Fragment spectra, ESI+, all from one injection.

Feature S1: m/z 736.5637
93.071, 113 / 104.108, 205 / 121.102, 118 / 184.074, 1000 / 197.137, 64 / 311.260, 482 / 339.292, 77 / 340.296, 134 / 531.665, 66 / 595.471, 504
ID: By mass alone: 121.102 C9H13+, 104.108 C5H14NO+. Commonly read as 104.108 (choline), though other structures fit. RT 968 s.

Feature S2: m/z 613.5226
91.055, 213 "C7H7+" / 93.070, 172 "C7H9+" / 95.086, 398 "C7H11+" / 97.102, 174 "C7H13+" / 105.070, 162 "C8H9+" / 109.102, 244 "C8H13+" / 119.086, 241 "C9H11+" / 203.180, 233 "C15H23+" / 327.291, 1000 "C20H39O3+" / 613.521, 456 "C40H69O4+ (precursor)"
ID: Ion formula probably C40H69O4+. RT 978 s.

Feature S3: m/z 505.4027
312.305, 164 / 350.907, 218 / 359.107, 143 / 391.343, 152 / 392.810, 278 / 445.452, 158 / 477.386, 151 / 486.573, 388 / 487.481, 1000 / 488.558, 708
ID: Ion formula probably C30H53N2O4+. This scan alone may not settle the call. Some main peaks are unassigned, so the spectrum may be mixed. RT 999 s.

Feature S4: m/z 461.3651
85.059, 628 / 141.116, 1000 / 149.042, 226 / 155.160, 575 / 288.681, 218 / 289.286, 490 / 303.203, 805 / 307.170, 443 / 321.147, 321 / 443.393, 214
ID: Ion formula C29H49O4+; adduct and structure open. This scan alone may not settle the call. Some main peaks are unassigned, so the spectrum may be mixed. RT 1000 s.

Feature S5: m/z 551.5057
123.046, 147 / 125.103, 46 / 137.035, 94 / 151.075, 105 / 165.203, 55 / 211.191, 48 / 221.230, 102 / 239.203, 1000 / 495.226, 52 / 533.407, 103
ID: Ion formula C35H67O4+; adduct and structure open. This scan alone may not settle the call. Some main peaks are unassigned, so the spectrum may be mixed. RT 1052 s.

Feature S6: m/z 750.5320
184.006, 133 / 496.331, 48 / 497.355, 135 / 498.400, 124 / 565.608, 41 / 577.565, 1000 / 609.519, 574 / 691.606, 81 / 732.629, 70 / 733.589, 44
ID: Ion formula C39H77NO10P+; adduct and structure open. This scan alone may not settle the call. RT 1068 s.

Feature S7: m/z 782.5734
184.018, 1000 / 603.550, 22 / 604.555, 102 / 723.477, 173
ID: Ion formula C44H81NO8P+; adduct and structure open. Some main peaks are unassigned, so the spectrum may be mixed. RT 1074 s.

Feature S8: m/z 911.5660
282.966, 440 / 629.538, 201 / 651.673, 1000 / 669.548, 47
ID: Ion formula probably C47H85NaO13P+. This scan alone may not settle the call. Some main peaks are unassigned, so the spectrum may be mixed. RT 1077 s.

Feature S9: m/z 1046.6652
884.674, 1000 "C46H94NO14+ (loss of C6H3NaO4)" / 885.656, 358 "C46H93O15+ (loss of C6H4NNaO3)"
ID: Ion formula probably C52H97NNaO18+. Another ion of the same compound would help confirm this. Estimated probability 0.73. RT 1079 s.

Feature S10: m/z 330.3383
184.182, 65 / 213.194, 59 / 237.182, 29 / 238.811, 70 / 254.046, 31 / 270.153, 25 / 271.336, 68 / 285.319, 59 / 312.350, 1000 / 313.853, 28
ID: Ion formula C20H44NO2+; adduct and structure open. Some main peaks are unassigned, so the spectrum may be mixed. RT 1081 s.

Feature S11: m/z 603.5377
95.086, 871 "C7H11+" / 97.065, 177 "C6H9O+" / 97.102, 362 "C7H13+" / 109.102, 550 "C8H13+" / 111.117, 192 "C8H15+" / 121.102, 273 "C9H13+" / 123.118, 333 "C9H15+" / 135.118, 192 "C10H15+" / 341.307, 1000 "C21H41O3+" / 603.538, 785 "C39H71O4+ (precursor)"
ID: Ion C39H71O4+, likely [M+H-H2O]+ of C39H72O5; structure open. Estimated probability 0.89. RT 1090 s.

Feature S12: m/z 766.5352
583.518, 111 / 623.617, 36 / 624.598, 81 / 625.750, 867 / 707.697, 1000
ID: Ion formula probably C43H75NO8P+. The selected precursor is its M+2 isotope peak. RT 1095 s.

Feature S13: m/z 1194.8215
219.175, 432 "C15H23O+" / 415.177, 130 "C23H27O7+" / 563.230, 1000 / 619.293, 613 / 675.356, 654 "C40H51O9+" / 729.293, 133 "C41H45O12+" / 731.419, 742 "C44H59O9+" / 787.482, 268 "C48H67O9+" / 843.544, 239 "C52H75O9+" / 899.608, 236 "C56H83O9+"
ID: Ion formula probably C73H112NO12+. Estimated probability 0.35. RT 1148 s.

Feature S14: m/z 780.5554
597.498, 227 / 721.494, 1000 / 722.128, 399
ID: Ion formula probably C42H80NNaO8P+. Some main peaks are unassigned, so the spectrum may be mixed. RT 1179 s.

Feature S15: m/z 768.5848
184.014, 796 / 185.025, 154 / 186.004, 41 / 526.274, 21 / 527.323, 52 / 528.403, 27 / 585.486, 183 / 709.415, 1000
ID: Ion formula probably C44H81NO7P+. The selected precursor is its M+2 isotope peak. RT 1193 s.

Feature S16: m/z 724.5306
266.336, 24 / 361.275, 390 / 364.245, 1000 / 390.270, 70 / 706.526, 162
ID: Ion formula C41H75NO7P+; adduct and structure open. This scan alone may not settle the call. RT 1206 s.

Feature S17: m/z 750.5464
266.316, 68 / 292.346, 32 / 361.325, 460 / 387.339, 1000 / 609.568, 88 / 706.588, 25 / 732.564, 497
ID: Ion formula probably C43H77NO7P+. RT 1224 s.

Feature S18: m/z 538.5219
92.080, 54 / 121.130, 41 / 160.973, 51 / 172.899, 44 / 252.268, 166 / 264.269, 1000 "C18H34N+" / 282.283, 161 / 304.793, 41 / 323.949, 47 / 485.100, 48
ID: Tentatively the lipid Cer 34:1;O2 (C34H67NO3, [M+H]+). This scan alone may not settle the call. Estimated probability 0.57. RT 1259 s.

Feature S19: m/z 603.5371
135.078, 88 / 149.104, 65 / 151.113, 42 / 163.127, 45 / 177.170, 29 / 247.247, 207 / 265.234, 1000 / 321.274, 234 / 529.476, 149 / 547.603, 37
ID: Ion formula probably C39H71O4+. This scan alone may not settle the call. Some main peaks are unassigned, so the spectrum may be mixed. RT 1269 s.

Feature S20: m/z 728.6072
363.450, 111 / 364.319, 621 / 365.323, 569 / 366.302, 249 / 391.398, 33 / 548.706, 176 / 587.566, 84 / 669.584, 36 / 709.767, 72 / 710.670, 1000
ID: Ion formula probably C42H82NO8+. This scan alone may not settle the call. RT 1273 s.

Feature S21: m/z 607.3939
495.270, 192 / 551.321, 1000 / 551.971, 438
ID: Ion formula probably C38H56O4P+. This scan alone may not settle the call. Some main peaks are unassigned, so the spectrum may be mixed. RT 1285 s.

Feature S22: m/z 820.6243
184.038, 1000 "C4H11NO5P+" / 580.415, 76 "C33H59NO5P+" / 635.667, 22 / 679.578, 258 / 760.598, 122 / 761.628, 40
ID: Ion C48H87NO7P+, likely [M+H]+ of C48H86NO7P; structure open. Likely class: Glycerophospholipids. This scan alone may not settle the call. Estimated probability 0.80. RT 1290 s.

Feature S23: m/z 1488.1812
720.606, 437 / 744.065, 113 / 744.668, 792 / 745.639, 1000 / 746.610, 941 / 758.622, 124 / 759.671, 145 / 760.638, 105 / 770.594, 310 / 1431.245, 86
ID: Ion formula probably C84H165N2O14P2+. Another ion of the same compound would help confirm this. Some main peaks are unassigned, so the spectrum may be mixed. RT 1297 s.

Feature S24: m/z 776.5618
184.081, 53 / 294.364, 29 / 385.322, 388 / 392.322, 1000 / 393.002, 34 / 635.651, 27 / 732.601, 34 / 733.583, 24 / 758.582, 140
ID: Ion formula C45H79NO7P+; adduct and structure open. This scan alone may not settle the call. Estimated probability 0.97. RT 1308 s.

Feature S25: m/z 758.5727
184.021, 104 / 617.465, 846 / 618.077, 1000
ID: Ion formula probably C42H81NO8P+. This scan alone may not settle the call. Some main peaks are unassigned, so the spectrum may be mixed. RT 1314 s.

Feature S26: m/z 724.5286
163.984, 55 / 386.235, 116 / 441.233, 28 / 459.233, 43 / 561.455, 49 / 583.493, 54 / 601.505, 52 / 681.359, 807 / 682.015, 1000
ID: Ion formula C39H76NNaO7P+; adduct and structure open. This scan alone may not settle the call. Some main peaks are unassigned, so the spectrum may be mixed. RT 1315 s.

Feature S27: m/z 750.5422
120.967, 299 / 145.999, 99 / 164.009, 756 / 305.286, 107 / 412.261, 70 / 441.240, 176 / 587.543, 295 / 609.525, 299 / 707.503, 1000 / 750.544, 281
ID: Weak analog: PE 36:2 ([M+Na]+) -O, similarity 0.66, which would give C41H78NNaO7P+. Candidate ion formulas, none certain: C41H78NNaO7P+ 0.08. RT 1327 s.

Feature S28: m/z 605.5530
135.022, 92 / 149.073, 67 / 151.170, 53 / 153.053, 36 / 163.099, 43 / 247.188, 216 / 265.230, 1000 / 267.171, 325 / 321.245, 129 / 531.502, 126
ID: Ion formula C39H73O4+; adduct and structure open. This scan alone may not settle the call. Some main peaks are unassigned, so the spectrum may be mixed. RT 1359 s.

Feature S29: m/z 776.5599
120.967, 158 / 145.999, 42 "C2H6NNaO3P+" / 164.009, 259 "C2H8NNaO4P+" / 184.074, 1000 / 307.301, 47 "C21H39O+" / 465.240, 52 "C23H39NaO6P+" / 493.271, 45 "C25H43NaO6P+" / 613.559, 59 "C41H73O3+ (loss of C2H7NNaO4P)" / 635.540, 139 "C41H72NaO3+ (loss of C2H8NO4P)" / 733.518, 272 "C41H75NaO7P+ (loss of C2H5N)"
ID: Ion formula probably C43H80NNaO7P+. Estimated probability 0.54. RT 1365 s.

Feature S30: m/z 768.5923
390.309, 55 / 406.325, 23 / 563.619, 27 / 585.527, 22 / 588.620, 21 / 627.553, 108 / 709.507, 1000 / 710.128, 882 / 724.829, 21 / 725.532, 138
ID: Ion formula probably C42H84NNaO7P+. This scan alone may not settle the call. RT 1374 s.

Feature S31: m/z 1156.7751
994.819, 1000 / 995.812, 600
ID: Ion formula probably C60H111NNaO18+. Another ion of the same compound would help confirm this. RT 1376 s.

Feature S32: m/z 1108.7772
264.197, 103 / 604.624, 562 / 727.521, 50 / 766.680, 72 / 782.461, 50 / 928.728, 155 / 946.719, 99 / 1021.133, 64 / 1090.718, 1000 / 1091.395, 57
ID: Ion formula probably C58H110NO18+. Some main peaks are unassigned, so the spectrum may be mixed. RT 1379 s.

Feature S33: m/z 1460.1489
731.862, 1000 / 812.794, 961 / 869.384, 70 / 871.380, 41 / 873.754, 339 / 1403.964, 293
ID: Ion formula probably C82H161N2O14P2+. Another ion of the same compound would help confirm this. Some main peaks are unassigned, so the spectrum may be mixed. RT 1391 s.

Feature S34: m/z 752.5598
120.967, 604 / 135.118, 104 "C10H15+" / 145.999, 144 "C2H6NNaO3P+" / 164.009, 1000 "C2H8NNaO4P+" / 307.301, 356 "C21H39O+" / 441.240, 286 "C21H39NaO6P+" / 589.559, 345 "C39H73O3+ (loss of C2H7NNaO4P)" / 611.541, 277 "C39H72NaO3+ (loss of C2H8NO4P)" / 709.518, 976 "C39H75NaO7P+ (loss of C2H5N)" / 752.560, 126 "C41H80NNaO7P+ (precursor)"
ID: Ion C41H80NNaO7P+, likely [M+Na]+ of C41H80NO7P; structure open. Likely class: Glycerophospholipids. This scan alone may not settle the call. Estimated probability 0.82. RT 1396 s.

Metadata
Organism or sample type: Homo sapiens
Mass spectrometer: LTQ Orbitrap Velos
Study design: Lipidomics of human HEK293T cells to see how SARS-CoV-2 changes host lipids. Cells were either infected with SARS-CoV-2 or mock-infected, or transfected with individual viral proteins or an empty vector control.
Strain: HEK293T
Time: 48 h
Treatment: viral protein NSP11 plasmid
Material: cells
Study: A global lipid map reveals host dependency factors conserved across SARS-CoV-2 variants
